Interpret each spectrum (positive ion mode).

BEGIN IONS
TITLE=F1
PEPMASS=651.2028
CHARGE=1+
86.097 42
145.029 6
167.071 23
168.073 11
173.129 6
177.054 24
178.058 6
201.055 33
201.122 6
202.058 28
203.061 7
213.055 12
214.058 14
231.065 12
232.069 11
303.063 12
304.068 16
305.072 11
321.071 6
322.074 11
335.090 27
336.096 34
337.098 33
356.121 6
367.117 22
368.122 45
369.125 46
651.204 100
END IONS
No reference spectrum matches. No confident formula. Low-mass fragments fit 86.097 C5H12N+. Commonly read as 86.097 (leucine or isoleucine immonium), though other structures fit. Eluted at 3.5 min.

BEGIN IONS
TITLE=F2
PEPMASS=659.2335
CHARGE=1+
86.097 5
107.049 4 C7H7O+
167.070 16 C9H11O3+
175.076 7 C11H11O2+
181.050 100 C9H9O4+
203.070 5 C12H11O3+
221.081 5 C12H13O4+
233.081 10 C13H13O4+
235.096 33 C13H15O4+
261.076 4 C14H13O5+
279.085 9 C14H15O6+
353.102 4 C20H17O6+
385.131 7
415.139 19 C22H23O8+
END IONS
Best ion formula, uncertain: C33H39O14+. Class: Furanoid lignans. Eluted at 3.3 min.

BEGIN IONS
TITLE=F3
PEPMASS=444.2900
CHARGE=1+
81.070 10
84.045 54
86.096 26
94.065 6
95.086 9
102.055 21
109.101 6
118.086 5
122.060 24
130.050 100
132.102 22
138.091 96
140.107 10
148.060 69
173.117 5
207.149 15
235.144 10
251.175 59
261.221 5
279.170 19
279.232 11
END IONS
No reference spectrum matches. Ranked ion formulas (unconfirmed): C22H42N3O4S+ (score 0.12, explains 100%). Low-mass fragments fit 138.091 C8H12NO+, 132.102 C6H14NO2+, 130.050 C5H8NO3+, 109.101 C8H13+, 102.055 C4H8NO2+, 95.086 C7H11+, 94.065 C6H8N+, 86.096 C5H12N+, 84.045 C4H6NO+, 81.070 C6H9+. Commonly read as 86.096 (leucine or isoleucine immonium), 84.045 (glutamate or glutamine fragment), though other structures fit. Eluted at 4.0 min.

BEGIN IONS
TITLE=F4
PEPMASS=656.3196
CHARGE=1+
278.074 9
312.061 6
349.235 38
383.223 20
527.277 81 C24H44N2NaO7S+
611.300 6 C28H48N2NaO9S+ (loss of CH3NO)
638.308 8 C29H49N3NaO9S+ (loss of H2O)
656.320 100 C29H51N3NaO10S+ precursor
END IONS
C29H51N3NaO10S+; most likely C29H51N3O10S as [M+Na]+. No structure assigned. This ion alone may not settle the call. Eluted at 4.0 min.

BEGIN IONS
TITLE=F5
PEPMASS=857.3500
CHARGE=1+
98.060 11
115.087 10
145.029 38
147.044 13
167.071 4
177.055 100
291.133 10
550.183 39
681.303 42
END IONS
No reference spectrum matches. No confident formula. Low-mass fragments fit 115.087 C5H11N2O+, 98.060 C5H8NO+. Eluted at 4.1 min.

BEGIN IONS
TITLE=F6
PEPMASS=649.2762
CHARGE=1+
145.029 7 C9H5O2+
155.070 7 C8H11O3+
167.070 29 C9H11O3+
177.055 26 C10H9O3+
201.055 74 C12H9O3+
213.055 27 C13H9O3+
231.065 22 C13H11O4+
265.155 7 C14H21N2O3+
275.071 5
292.073 7
303.065 36 C19H11O4+
304.073 4
307.095 10 C19H15O4+
320.067 20 C19H12O5+•
335.091 91 C20H15O5+
337.106 4 C20H17O5+
355.118 22 C20H19O6+
367.118 100 C21H19O6+
385.129 11 C21H21O7+
443.218 5 C24H31N2O6+
473.228 7 C25H33N2O7+
END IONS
C35H41N2O10+; most likely C35H40N2O10 as [M+H]+. No structure assigned. Eluted at 3.5 min.
Chance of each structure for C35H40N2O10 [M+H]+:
COc1cc(C=CC(=O)NCCCCNC(=O)C=Cc2cc(OC)c3c(c2)C(CO)C(c2cc(OC)c(O)c(OC)c2)O3)ccc1O (in silico) 10%
not listed 90%

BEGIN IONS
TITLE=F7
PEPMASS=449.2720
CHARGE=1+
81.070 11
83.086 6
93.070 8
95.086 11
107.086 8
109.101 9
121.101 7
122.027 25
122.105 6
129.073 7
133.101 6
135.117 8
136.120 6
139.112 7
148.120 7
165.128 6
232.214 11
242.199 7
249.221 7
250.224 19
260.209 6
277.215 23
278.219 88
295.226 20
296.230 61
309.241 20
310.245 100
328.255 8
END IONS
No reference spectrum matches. No confident formula. Low-mass fragments fit 165.128 C11H17O+, 139.112 C9H15O+, 135.117 C10H15+, 133.101 C10H13+, 121.101 C9H13+, 109.101 C8H13+, 107.086 C8H11+, 95.086 C7H11+, 93.070 C7H9+, 83.086 C6H11+, 81.070 C6H9+. Eluted at 4.0 min.

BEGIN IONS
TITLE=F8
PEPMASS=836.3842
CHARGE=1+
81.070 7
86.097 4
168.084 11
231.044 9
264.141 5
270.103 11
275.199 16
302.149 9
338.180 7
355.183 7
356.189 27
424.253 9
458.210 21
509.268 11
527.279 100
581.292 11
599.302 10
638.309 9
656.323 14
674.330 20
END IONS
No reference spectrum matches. No confident formula. Mass differences fit C6H10O5 to 674.330, C6H12O6 to 656.323. Low-mass fragments fit 81.070 C6H9+. Eluted at 3.4 min.

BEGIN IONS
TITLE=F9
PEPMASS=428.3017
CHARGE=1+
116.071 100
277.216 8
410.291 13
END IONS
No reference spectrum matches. Ranked ion formulas (unconfirmed): C23H42NO6+ (score 0.84, explains 100%). The first would be C23H41NO6 as [M+H]+. If C23H42NO6+: main product ions: 410.291 C23H40NO5+, 277.216 C18H29O2+, 116.071 C5H10NO2+. Mass differences fit H2O to 410.291. Eluted at 3.4 min.

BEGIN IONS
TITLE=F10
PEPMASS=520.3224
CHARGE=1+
86.097 91 C5H12N+
120.081 27 C8H10N+
146.118 18 C7H16NO2+
150.091 24 C9H12NO+
164.107 31 C10H14NO+
180.102 19 C10H14NO2+
185.165 16 C10H21N2O+
194.117 26 C11H16NO2+
198.112 49 C10H16NO3+
212.128 24 C11H18NO3+
214.155 14 C10H20N3O2+
216.124 24 C10H18NO4+
230.139 88 C11H20NO4+
242.151 15 C11H20N3O3+
263.175 100 C15H23N2O2+
265.192 22 C15H25N2O2+
275.175 21 C16H23N2O2+
291.170 65
293.185 46
303.170 26
311.196 51 C16H27N2O4+
321.182 20
329.207 15 C16H29N2O5+
339.193 15
373.179 27
436.280 65 C23H38N3O5+ (loss of CH8O4)
448.282 20 C24H38N3O5+ (loss of H8O4)
466.291 45 C24H40N3O6+ (loss of 3 H2O)
END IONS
Best ion formula, uncertain: C24H46N3O9+. This ion alone may not settle the call. Eluted at 2.8 min.

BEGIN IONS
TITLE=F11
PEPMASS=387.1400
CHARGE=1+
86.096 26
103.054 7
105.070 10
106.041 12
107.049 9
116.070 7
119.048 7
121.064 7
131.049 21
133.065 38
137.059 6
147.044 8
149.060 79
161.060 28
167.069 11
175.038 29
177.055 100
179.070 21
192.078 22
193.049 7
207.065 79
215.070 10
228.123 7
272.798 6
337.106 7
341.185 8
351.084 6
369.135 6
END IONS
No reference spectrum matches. Ranked ion formulas (unconfirmed): C16H23N2O9+ (score 0.60, explains 88%). The first would be C16H22N2O9 as [M+H]+. If C16H23N2O9+: assigned ions: 228.123 C11H18NO4+, 215.070 C13H11O3+, 207.065 C11H11O4+, 179.070 C10H11O3+, 177.055 C10H9O3+, 175.038 C10H7O3+, 161.060 C10H9O2+, 149.060 C9H9O2+, 147.044 C9H7O2+, 137.059 C8H9O2+, 133.065 C9H9O+, 131.049 C9H7O+, 121.064 C8H9O+, 119.048 C8H7O+, 116.070 C5H10NO2+, 107.049 C7H7O+, 105.070 C8H9+, 103.054 C8H7+, 86.096 C5H12N+. Eluted at 3.1 min.

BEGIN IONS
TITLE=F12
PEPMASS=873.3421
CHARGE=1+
137.060 7 C8H9O2+
145.029 18 C9H5O2+
167.070 9 C9H11O3+
177.055 100 C10H9O3+
181.050 30 C9H9O4+
265.156 6 C14H21N2O3+
291.134 10 C15H19N2O4+
381.133 16
382.142 5 C25H20NO3+
397.128 15
409.130 5
545.182 9 C31H29O9+
547.194 8
END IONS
Best ion formula, uncertain: C46H53N2O15+. Eluted at 3.5 min.

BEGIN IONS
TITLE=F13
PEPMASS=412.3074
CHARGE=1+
79.054 4 C6H7+
81.070 3 C6H9+
95.085 3 C7H11+
107.085 3 C8H11+
116.071 54 C5H10NO2+
118.086 16 C5H12NO2+
129.083 3
135.117 4 C10H15+
151.111 3 C10H15O+
182.154 64 C11H20NO+
240.197 5 C14H26NO2+
277.215 11 C18H29O2+
279.230 3
295.226 4 C18H31O3+
352.202 3
366.263 5 C21H36NO4+ (loss of C2H6O)
366.305 4
382.691 3
394.298 4
412.308 100 C23H42NO5+ precursor
END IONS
Best ion formula, uncertain: C23H42NO5+. A better scan would help confirm this. Eluted at 4.1 min.

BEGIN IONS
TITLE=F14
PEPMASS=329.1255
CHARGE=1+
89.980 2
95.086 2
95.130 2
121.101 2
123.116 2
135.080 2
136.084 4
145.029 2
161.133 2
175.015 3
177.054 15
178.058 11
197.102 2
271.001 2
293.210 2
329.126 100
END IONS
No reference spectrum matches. No confident formula. Low-mass fragments fit 161.133 C12H17+, 123.116 C9H15+, 121.101 C9H13+, 95.086 C7H11+. Eluted at 3.8 min.

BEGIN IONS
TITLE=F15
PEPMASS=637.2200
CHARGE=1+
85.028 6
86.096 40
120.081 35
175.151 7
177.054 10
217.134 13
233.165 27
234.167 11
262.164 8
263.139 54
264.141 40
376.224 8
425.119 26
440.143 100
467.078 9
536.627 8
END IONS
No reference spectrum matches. No confident formula. Low-mass fragments fit 120.081 C8H10N+, 86.096 C5H12N+, 85.028 C4H5O2+. Commonly read as 120.081 (phenylalanine immonium), 86.096 (leucine or isoleucine immonium), though other structures fit. Eluted at 3.6 min.

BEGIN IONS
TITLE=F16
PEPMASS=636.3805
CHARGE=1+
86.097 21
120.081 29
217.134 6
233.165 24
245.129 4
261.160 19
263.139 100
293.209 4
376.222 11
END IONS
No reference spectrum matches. No confident formula. Low-mass fragments fit 120.081 C8H10N+, 86.097 C5H12N+. Commonly read as 120.081 (phenylalanine immonium), 86.097 (leucine or isoleucine immonium), though other structures fit. Eluted at 3.6 min.

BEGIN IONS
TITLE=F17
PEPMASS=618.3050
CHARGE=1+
76.022 16 C2H6NS+
76.040 5 C2H6NO2+
99.056 6 C4H7N2O+
109.101 11 C8H13+
116.016 7 C4H6NOS+
125.096 18 C8H13O+
139.112 20 C9H15O+
140.068 9
144.012 13 C5H6NO2S+
145.061 100 C5H9N2O3+
151.112 8 C10H15O+
162.022 35 C5H8NO3S+
173.118 18 C9H17O3+
177.033 7
179.049 53
214.126 12 C11H20NOS+
233.059 13
275.200 8 C18H27O2+
293.212 25 C18H29O3+
299.143 12
308.091 25
350.216 8
368.228 10
386.238 8
453.241 14
471.253 32 C23H39N2O6S+
489.262 6 C23H41N2O7S+
618.309 9 C28H48N3O10S+ precursor
END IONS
Best ion formula, uncertain: C28H48N3O10S+. Eluted at 3.8 min.

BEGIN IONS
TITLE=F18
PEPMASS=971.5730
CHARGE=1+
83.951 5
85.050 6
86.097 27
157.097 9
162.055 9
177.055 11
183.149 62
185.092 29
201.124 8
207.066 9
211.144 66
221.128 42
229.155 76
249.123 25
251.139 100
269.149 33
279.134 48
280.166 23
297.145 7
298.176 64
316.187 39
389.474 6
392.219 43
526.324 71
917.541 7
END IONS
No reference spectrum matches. No confident formula. Low-mass fragments fit 157.097 C7H13N2O2+, 86.097 C5H12N+. Commonly read as 86.097 (leucine or isoleucine immonium), though other structures fit. Eluted at 3.3 min.

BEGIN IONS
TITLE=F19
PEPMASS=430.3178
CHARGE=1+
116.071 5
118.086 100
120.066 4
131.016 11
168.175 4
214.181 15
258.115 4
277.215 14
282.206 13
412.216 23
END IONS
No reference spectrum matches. Ranked ion formulas (unconfirmed): C23H44NO6+ (score 0.43, explains 61%). Low-mass fragments fit 118.086 C5H12NO2+. Eluted at 3.6 min.

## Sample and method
Source: Zea mays, Bacillus subtilis
Mass spectrometer: Q-Exactive
Preparation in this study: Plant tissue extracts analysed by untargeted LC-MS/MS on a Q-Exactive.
Time: time point T4
Material: seed
Study: Corn Time Laps II
